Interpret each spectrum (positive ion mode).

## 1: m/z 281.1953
strong (>30%): 99.0439 [C5H7O2+] 103.0751 [C5H11O2+] 115.0752 [C6H11O2+] 147.1012 [C7H15O3+] 149.0958 [C10H13O+] 175.1113 203.1061 217.1219 245.1167 263.1276
What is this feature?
Ion C13H29O6+, likely [M+H]+ of C13H28O6; structure open. Observed at 270 s.

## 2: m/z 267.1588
strong (>30%): 133.1009 161.0959 [C11H13O+] 189.1270 [C13H17O+ (C2H6O3 lost)] 203.1063 [C13H15O2+ (C2H8O2 lost)] 203.1427 [C14H19O+ (CH2O2 + H2O lost)] 221.1169 [C13H17O3+ (C2H6O lost)] 231.1376 [C15H19O2+ (2 H2O lost)] 249.1125 249.1490 267.1592 [C15H23O4+ (precursor)]
Annotation?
Ion formula C15H23O4+; adduct and structure open. Observed at 300 s.
Candidates, with the chance of each: CC1=COC2OC3(C)CCC4C(C)CCC1C24OO3 as [M+H]+ (0.28) | Dihydroartemisinin, CC1CCC2C(C)C(O)OC3OC4(C)CCC1C32OO4 as [M+H-H2O]+ (0.12) | CCC12CCC3C(C)CCC4CC(=O)OC(O1)C43O2 as [M+H]+ (0.05) | CC1CC2(O)OOC(C)(C)C2=CC23OC2(C)CCC13 as [M+H]+ (0.03) | none of these (0.52)

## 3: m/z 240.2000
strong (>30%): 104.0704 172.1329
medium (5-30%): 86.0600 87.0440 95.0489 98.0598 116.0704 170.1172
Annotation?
No annotation. Observed at 300 s.

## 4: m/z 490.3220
strong (>30%): 89.0596 [C4H9O2+] 103.0752 [C5H11O2+ (*CCOCCOC)] 133.0857 147.1013 [C7H15O3+ (*CCOCCOCCOC)]
medium (5-30%): 87.0440 [C4H7O2+] 177.1119 [C8H17O4+] 473.2950 [C21H45O11+ (NH3 lost)]
weak (<5%): 117.0907
Which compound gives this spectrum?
[M+NH4]+ of C21H44O11, probably COCCOCCOCCOCCOCCOCCOCCOCCOCCOCCO. Likely class: Organooxygen compounds. Observed at 274 s.
Candidates for C21H44O11 [M+NH4]+, with the chance of each: COCCOCCOCCOCCOCCOCCOCCOCCOCCOCCO (0.75) | none of these (0.25)

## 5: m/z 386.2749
strong (>30%): 103.0752 [C5H11O2+] 147.1013 [C7H15O3+]
medium (5-30%): 89.0596 [C4H9O2+] 287.1287 305.1392 333.1344 333.1709 351.1456 369.1563 369.2478 [C17H37O8+ (NH3 lost)]
Which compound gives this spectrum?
Tentatively 1,3-bis[2-[2-(2-methoxyethoxy)ethoxy]ethoxy]propane, COCCOCCOCCOCCCOCCOCCOCCOC or a related isomer (C17H36O8, [M+NH4]+). Likely class: Organooxygen compounds. Observed at 294 s.
Candidates for C17H36O8 [M+NH4]+, with the chance of each: CCOCCOCCOCCOCCOCCOCCOCCOC (0.09) | 1,3-bis[2-[2-(2-methoxyethoxy)ethoxy]ethoxy]propane, COCCOCCOCCOCCCOCCOCCOCCOC (0.08) | none of these (0.83)

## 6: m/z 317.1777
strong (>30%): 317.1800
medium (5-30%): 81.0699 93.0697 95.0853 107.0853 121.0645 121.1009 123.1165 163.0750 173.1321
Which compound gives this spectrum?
Candidate ion formulas, none certain: C16H29O4S+ (100% of fragment height). The first would be C16H28O4S as [M+H]+. Under C16H29O4S+: assigned ions: 173.1321 C13H17+, 163.0750 C10H11O2+, 123.1165 C9H15+, 121.0645 C8H9O+, 107.0853 C8H11+, 95.0853 C7H11+, 93.0697 C7H9+, 81.0699 C6H9+. Observed at 264 s.

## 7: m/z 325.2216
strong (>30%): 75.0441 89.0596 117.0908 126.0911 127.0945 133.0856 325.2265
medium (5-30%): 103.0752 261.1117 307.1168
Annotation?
Ion C15H33O7+, likely [M+H]+ of C15H32O7; structure open. Observed at 266 s.

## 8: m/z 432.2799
strong (>30%): 87.0440 [C4H7O2+]
medium (5-30%): 89.0596 [C4H9O2+] 113.0593 [C6H9O2+] 131.0701 [C6H11O3+] 133.0857 175.0965 [C8H15O4+] 333.1333 351.1444 379.1385 397.1467
Which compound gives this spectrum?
[M+NH4]+ of C18H38O10; probably Nonaethylene glycol, OCCOCCOCCOCCOCCOCCOCCOCCOCCO or a near isomer. Observed at 272 s.
Candidates for C18H38O10 [M+NH4]+, with the chance of each: Nonaethylene glycol, OCCOCCOCCOCCOCCOCCOCCOCCOCCO (0.30) | none of these (0.70)

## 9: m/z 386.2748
strong (>30%): 103.0752 [C5H11O2+] 147.1013 [C7H15O3+]
medium (5-30%): 87.0440 [C4H7O2+] 89.0596 [C4H9O2+] 103.0389 [C4H7O3+] 133.0857 305.1373 333.1320 333.1692 351.1429
Best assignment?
Tentatively 1,3-bis[2-[2-(2-methoxyethoxy)ethoxy]ethoxy]propane, COCCOCCOCCOCCCOCCOCCOCCOC or a related isomer (C17H36O8, [M+NH4]+). Likely class: Organooxygen compounds. Observed at 300 s.
Candidates for C17H36O8 [M+NH4]+, with the chance of each: CCOCCOCCOCCOCCOCCOCCOCCOC (0.09) | 1,3-bis[2-[2-(2-methoxyethoxy)ethoxy]ethoxy]propane, COCCOCCOCCOCCCOCCOCCOCCOC (0.08) | none of these (0.83)

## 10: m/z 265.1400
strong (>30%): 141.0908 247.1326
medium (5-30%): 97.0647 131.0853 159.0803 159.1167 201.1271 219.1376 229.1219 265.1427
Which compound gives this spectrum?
Low-mass fragments fit 141.0908 C8H13O2+, 97.0647 C6H9O+. Observed at 293 s.

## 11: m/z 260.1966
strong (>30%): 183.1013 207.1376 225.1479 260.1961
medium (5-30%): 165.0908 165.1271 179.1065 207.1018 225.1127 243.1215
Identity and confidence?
Low-mass fragments fit 165.1271 C11H17O+. Observed at 302 s.

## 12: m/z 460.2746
strong (>30%): 89.0597 [C4H9O2+] 133.0858
medium (5-30%): 87.0440 [C4H7O2+] 103.0388 [C4H7O3+] 103.0752 [C5H11O2+] 117.0545 [C5H9O3+] 131.0702 [C6H11O3+] 147.1013 [C7H15O3+] 177.1120 [C8H17O4+] 327.2004 [C14H31O8+]
What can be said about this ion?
Ion C19H42NO11+, likely [M+NH4]+ of C19H38O11; structure open. Observed at 274 s.
Candidates for C19H38O11 [M+NH4]+, with the chance of each: O=C(O)CCOCCOCCOCCOCCOCCOCCOCCOCCO (0.48) | COC(=O)COCCOCCOCCOCCOCCOCCOCCOCCO (0.13) | none of these (0.39)

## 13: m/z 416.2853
strong (>30%): 103.0752 [C5H11O2+] 147.1014 [C7H15O3+]
medium (5-30%): 89.0596 [C4H9O2+] 133.0858 363.1435 381.1545 399.2579 [C18H39O9+ (NH3 lost)]
weak (<5%): 87.0440 317.1378 335.1487
Best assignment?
Tentatively COCCOCCOCCOCCOCCOCCOCCOCCOC or a related isomer (C18H38O9, [M+NH4]+). Likely class: Organooxygen compounds. Observed at 276 s.
Candidates for C18H38O9 [M+NH4]+, with the chance of each: COCCOCCOCCOCCOCCOCCOCCOCCOC (0.27) | none of these (0.73)

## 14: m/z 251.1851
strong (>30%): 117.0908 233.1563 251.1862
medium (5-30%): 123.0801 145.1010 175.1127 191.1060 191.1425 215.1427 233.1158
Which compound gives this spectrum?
Low-mass fragments fit 117.0908 C6H13O2+. Observed at 280 s.

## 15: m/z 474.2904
strong (>30%): 87.0440 [C4H7O2+] 89.0596 [C4H9O2+] 133.0856
medium (5-30%): 103.0388 [C4H7O3+] 113.0595 [C6H9O2+] 131.0700 [C6H11O3+] 177.1118 [C8H17O4+] 371.2267 [C16H35O9+] 439.2521 [C20H39O10+ (H2O + NH3 lost)]
weak (<5%): 175.0963 [C8H15O4+]
What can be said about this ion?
Ion C20H44NO11+, likely [M+NH4]+ of C20H40O11; structure open. Observed at 267 s.
Candidates for C20H40O11 [M+NH4]+, with the chance of each: O=C(O)CCCOCCOCCOCCOCCOCCOCCOCCOCCO (in silico) (0.07) | COC(=O)CCOCCOCCOCCOCCOCCOCCOCCOCCO (0.06) | none of these (0.87)
